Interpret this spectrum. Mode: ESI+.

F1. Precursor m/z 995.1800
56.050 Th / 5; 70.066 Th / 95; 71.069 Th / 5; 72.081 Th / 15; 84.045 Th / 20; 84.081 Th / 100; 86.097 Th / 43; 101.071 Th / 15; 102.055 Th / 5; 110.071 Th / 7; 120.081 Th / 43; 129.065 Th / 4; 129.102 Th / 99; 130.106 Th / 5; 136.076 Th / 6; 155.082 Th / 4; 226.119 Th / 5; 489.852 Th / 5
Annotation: Small ions: 129.102 C6H13N2O+, 120.081 C8H10N+, 86.097 C5H12N+, 84.081 C5H10N+, 70.066 C4H8N+. Commonly read as 120.081 (phenylalanine immonium), 86.097 (leucine or isoleucine immonium), 84.081 (lysine or pipecolate immonium), though other structures fit. tR 234 s.

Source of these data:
Organism: Mus musculus
MS platform: Q Exactive
Material: liver
Extract: methanol-water (1:1)
Method: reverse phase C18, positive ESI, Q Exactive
Dataset: ABX 3D Mouse Plates 1-16
Tags: 3DMouse
